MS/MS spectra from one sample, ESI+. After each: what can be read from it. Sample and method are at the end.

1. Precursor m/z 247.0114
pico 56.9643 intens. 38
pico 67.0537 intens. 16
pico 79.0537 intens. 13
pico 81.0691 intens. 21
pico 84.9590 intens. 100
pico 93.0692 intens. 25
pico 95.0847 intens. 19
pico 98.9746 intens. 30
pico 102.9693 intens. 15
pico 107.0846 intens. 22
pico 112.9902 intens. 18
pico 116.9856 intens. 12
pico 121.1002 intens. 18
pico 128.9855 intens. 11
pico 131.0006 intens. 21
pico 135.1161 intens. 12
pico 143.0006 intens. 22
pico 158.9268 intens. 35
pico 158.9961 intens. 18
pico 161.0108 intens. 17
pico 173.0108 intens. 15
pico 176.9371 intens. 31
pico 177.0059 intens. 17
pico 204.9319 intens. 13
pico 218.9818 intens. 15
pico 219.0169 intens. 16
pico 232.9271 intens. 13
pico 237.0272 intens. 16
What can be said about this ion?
Probably not a sample metabolite as such: calcium adduct ion, CaC7H11O7+. Observed at 10.7 min.

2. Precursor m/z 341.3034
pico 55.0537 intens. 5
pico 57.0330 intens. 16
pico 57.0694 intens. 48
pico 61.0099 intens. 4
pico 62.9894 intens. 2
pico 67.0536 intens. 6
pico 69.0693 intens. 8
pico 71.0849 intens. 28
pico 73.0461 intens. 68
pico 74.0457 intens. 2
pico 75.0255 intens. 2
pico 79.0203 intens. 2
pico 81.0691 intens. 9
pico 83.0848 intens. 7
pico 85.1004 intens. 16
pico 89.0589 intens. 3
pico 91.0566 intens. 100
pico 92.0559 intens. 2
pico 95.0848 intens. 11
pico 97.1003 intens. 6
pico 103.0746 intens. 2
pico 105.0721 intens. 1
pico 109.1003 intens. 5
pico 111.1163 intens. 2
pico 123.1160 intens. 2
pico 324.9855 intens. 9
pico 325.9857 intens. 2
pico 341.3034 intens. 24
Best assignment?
The ion is C21H41O3+. Much of the strong signal is not assigned to this ion. Observed at 10.7 min.

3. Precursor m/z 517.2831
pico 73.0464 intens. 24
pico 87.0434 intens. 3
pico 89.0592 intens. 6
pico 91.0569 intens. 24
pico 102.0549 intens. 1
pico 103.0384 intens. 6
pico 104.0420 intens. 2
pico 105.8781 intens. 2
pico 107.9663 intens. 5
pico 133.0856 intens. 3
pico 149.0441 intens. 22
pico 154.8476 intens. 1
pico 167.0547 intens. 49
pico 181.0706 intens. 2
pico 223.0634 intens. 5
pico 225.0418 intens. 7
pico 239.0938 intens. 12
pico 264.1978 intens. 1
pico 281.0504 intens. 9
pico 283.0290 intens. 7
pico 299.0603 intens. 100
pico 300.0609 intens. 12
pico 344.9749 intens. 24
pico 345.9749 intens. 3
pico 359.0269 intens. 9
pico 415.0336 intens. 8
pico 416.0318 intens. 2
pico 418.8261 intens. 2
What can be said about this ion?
Likely siloxane background ion. Observed at 10.7 min.

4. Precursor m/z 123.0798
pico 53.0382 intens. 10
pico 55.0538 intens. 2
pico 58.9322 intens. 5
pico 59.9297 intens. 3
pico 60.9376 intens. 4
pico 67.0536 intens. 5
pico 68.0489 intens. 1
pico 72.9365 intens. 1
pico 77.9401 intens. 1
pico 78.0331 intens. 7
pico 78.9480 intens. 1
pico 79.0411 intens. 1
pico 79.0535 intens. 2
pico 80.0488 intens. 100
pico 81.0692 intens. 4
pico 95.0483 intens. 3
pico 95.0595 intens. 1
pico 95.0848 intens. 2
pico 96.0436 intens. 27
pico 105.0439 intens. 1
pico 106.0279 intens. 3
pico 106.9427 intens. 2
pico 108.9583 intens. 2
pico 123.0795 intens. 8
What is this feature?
Ion formula probably C8H11O+. Another ion of the same compound would help confirm this. Much of the strong signal is not assigned to this ion. Observed at 10.6 min.

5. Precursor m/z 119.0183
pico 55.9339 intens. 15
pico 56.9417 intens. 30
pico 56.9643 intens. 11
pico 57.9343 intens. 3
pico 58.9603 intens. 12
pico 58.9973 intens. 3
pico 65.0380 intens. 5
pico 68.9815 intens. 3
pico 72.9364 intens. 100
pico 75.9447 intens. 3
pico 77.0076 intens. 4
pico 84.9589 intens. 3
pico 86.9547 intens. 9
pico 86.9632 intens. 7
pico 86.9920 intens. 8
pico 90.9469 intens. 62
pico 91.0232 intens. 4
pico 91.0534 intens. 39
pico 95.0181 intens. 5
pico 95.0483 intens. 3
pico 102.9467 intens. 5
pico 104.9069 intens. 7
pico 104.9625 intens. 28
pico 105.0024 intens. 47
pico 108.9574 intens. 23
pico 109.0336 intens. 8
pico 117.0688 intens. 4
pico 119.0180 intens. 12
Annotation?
Probably not a sample metabolite as such: magnesium adduct ion, MgC2H7O4+. Observed at 10.7 min.

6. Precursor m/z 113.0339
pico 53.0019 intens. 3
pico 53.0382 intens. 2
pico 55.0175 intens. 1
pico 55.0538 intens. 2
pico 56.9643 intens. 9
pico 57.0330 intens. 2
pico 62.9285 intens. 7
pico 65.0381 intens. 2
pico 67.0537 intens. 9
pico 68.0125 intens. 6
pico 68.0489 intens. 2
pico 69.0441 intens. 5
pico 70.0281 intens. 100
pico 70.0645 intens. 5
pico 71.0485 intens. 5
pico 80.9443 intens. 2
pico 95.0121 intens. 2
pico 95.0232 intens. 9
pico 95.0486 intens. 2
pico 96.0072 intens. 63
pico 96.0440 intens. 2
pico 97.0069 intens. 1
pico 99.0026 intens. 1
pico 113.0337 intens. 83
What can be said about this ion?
Tentatively Uracil, O=c1cc[nH]c(=O)[nH]1 (C4H4N2O2, [M+H]+). Class: Diazines. Observed at 10.7 min.
Possible structures for C4H4N2O2 [M+H]+ (probability): Uracil, O=c1cc[nH]c(=O)[nH]1 61% | something else 39%
Peak formulas, by exact mass: 113.0337 C4H5N2O2+ (precursor) | 96.0072 C4H2NO2+ (NH3 lost) | 95.0232 C4H3N2O+ (H2O lost) | 70.0281 C3H4NO+ (HNCO lost) | 69.0441 C3H5N2+ (CO2 lost) | 68.0125 C3H2NO+ (CH3NO lost)

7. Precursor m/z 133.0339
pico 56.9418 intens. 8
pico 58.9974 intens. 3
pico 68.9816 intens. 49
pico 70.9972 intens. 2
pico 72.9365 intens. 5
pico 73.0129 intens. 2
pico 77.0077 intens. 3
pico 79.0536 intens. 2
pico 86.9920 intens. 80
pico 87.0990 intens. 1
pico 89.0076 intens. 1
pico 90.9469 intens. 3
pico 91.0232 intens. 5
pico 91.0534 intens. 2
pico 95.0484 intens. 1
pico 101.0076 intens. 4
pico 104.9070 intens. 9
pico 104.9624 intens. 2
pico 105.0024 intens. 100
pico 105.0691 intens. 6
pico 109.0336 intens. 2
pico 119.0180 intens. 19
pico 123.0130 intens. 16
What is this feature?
Probably not a sample metabolite as such: magnesium adduct ion, MgC3H9O4+. Observed at 10.6 min.

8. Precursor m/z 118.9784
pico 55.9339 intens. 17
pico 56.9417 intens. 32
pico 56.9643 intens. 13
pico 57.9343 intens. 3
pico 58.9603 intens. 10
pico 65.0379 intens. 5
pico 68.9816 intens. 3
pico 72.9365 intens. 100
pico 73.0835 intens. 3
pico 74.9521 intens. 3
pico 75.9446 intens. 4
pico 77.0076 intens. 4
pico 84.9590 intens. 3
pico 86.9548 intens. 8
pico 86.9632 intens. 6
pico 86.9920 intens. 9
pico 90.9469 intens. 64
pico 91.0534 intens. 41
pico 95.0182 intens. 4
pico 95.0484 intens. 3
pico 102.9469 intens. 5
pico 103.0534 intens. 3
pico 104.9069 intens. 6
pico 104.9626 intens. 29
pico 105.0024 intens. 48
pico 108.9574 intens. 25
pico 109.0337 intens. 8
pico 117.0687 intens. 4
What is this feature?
Likely inorganic or metal-containing ion. Observed at 10.7 min.

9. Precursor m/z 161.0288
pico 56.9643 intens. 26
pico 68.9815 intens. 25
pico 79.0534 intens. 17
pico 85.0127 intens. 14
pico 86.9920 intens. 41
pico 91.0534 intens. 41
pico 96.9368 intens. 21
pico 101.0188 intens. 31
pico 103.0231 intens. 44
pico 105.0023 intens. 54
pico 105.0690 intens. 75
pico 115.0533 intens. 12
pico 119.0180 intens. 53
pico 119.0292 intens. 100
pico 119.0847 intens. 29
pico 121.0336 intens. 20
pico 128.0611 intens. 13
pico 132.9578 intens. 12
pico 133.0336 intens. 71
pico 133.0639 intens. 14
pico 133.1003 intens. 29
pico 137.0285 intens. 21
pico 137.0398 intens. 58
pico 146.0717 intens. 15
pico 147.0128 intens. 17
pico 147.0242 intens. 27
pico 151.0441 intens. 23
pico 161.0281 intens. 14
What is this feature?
Losses from the precursor: CO to 133.0336, C2H2O to 119.0180. By mass alone: 115.0533 C9H7+. Observed at 10.7 min.

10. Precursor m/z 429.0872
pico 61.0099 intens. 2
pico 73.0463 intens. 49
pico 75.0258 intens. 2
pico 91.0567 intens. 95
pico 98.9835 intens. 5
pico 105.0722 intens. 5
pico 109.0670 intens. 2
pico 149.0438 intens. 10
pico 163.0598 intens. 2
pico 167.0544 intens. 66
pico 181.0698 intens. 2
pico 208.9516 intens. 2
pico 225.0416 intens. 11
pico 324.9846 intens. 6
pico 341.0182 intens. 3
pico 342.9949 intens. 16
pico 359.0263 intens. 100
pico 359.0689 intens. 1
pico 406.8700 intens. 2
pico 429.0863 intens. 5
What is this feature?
Likely siloxane background ion. Observed at 10.6 min.

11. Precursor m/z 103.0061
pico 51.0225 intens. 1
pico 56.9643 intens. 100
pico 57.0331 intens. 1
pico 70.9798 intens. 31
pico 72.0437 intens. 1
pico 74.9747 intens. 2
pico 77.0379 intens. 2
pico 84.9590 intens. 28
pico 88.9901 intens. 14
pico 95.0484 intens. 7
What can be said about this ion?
Likely inorganic or metal-containing ion. Observed at 10.7 min.

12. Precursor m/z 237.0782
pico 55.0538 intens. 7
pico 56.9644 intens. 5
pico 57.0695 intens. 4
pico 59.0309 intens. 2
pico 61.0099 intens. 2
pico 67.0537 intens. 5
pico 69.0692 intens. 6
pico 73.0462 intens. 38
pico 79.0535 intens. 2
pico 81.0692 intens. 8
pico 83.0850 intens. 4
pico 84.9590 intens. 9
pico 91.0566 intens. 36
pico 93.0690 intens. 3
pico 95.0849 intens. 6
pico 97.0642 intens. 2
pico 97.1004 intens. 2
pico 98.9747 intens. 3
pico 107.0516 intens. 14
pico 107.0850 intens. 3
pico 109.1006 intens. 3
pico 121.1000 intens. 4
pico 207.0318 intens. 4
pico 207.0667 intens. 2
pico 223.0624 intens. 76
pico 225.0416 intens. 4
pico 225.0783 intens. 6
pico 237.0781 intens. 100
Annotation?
Likely siloxane background ion. Observed at 10.7 min.

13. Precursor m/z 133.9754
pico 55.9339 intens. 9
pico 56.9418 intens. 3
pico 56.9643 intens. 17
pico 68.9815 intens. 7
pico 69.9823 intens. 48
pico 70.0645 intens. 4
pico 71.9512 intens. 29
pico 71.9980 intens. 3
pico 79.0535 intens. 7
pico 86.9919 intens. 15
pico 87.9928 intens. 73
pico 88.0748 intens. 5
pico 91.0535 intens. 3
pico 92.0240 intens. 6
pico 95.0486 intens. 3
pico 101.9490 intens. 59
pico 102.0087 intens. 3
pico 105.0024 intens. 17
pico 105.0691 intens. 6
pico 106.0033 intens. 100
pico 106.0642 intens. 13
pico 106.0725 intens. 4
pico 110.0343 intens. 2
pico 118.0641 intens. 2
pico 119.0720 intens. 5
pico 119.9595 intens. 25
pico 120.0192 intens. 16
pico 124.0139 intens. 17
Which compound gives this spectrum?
Losses from the precursor: CH4O to 101.9490. Observed at 10.7 min.

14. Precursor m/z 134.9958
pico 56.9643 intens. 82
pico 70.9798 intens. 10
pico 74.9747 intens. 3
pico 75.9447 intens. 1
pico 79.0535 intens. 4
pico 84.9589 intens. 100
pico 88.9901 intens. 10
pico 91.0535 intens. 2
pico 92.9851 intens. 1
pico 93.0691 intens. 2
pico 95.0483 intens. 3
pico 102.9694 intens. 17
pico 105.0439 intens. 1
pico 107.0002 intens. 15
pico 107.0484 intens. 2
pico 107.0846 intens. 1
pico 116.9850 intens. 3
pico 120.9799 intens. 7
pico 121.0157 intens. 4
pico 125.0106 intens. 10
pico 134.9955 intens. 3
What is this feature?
Probably not a sample metabolite as such: calcium adduct ion, CaC2H7O4+. Observed at 10.7 min.

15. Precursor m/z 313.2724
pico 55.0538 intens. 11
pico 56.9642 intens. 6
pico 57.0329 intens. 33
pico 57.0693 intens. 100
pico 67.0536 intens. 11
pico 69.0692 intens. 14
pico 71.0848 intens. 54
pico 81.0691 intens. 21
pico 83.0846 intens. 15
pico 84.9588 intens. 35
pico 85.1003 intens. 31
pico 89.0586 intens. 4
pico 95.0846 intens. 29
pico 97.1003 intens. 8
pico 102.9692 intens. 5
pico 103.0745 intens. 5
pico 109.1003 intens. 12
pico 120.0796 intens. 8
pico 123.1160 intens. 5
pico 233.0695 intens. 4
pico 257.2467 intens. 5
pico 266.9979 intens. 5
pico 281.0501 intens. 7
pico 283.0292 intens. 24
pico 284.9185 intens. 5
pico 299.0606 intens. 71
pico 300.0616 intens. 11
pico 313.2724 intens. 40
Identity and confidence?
A weak lead: MG 16:0, C19H38O4, [M+H-H2O]+. Observed at 10.7 min.
Peak formulas, by exact mass: 313.2724 C19H37O3+ (precursor) | 123.1160 C9H15+ | 109.1003 C8H13+ | 103.0745 C5H11O2+ | 97.1003 C7H13+ | 95.0846 C7H11+ | 85.1003 C6H13+ | 83.0846 C6H11+ | 81.0691 C6H9+ | 71.0848 C5H11+ | 69.0692 C5H9+ | 67.0536 C5H7+ | 57.0693 C4H9+ | 57.0329 C3H5O+ | 55.0538 C4H7+

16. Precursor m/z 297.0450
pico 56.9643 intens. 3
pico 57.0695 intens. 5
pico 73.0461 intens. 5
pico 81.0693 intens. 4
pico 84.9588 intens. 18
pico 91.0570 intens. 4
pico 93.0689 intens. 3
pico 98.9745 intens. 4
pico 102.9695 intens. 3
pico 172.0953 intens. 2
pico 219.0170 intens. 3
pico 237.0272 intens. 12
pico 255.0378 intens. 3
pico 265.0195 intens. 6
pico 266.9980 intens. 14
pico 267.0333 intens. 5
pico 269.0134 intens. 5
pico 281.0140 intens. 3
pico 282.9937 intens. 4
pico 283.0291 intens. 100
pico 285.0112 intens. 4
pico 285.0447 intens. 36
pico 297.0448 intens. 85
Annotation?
Tentative formulas, best first: C10H17O6S2+ (53% of fragment height); C10H9N4O7+ (52% of fragment height). Observed at 10.7 min.

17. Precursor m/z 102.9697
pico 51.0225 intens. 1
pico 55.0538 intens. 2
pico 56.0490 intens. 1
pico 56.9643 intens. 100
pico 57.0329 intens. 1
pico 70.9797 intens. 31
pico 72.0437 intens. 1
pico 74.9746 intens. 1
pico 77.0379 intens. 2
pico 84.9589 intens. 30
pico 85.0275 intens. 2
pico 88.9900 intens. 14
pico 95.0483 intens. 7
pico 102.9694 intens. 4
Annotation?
Probably not a sample metabolite as such: calcium adduct ion, CaCH3O3+. Observed at 10.7 min.

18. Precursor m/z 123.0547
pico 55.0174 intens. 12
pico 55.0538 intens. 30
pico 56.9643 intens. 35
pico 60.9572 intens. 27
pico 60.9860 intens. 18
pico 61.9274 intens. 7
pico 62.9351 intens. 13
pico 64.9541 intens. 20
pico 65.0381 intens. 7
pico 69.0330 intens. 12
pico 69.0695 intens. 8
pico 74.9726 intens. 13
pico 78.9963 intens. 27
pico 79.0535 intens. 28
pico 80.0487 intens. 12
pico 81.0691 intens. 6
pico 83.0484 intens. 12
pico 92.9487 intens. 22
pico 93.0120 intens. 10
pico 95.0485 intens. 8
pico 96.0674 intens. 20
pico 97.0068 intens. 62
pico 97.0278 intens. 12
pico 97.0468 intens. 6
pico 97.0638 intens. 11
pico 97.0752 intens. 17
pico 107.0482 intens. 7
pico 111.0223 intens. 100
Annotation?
The ion is C6H7N2O+. A better scan would help confirm this. Much of the strong signal is not assigned to this ion. Observed at 10.6 min.

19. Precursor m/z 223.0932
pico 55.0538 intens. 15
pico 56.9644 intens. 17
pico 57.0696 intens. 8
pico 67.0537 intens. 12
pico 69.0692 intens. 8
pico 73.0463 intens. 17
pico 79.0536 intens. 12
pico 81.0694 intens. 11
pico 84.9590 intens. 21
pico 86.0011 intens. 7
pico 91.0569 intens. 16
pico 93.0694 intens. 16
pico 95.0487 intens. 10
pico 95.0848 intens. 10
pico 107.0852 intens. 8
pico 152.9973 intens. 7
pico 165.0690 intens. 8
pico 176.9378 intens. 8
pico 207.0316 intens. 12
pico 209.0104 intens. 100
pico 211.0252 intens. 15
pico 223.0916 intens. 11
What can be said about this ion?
Likely formula C10H16O4 ([M+Na]+, ion C10H16NaO4+). Much of the strong signal is not assigned to this ion. Observed at 10.6 min.

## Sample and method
Sample origin: Homo sapiens
Acquired on: Orbitrap Fusion Lumos
Study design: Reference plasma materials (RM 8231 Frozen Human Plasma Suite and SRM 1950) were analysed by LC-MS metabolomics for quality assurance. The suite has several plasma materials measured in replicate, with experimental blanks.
Sample: group: suite 2 material B; material: plasma (NIST RM 8231 suite); extract: cold ethanol protein precipitation; method: C18 HSS T3, positive mode
Dataset: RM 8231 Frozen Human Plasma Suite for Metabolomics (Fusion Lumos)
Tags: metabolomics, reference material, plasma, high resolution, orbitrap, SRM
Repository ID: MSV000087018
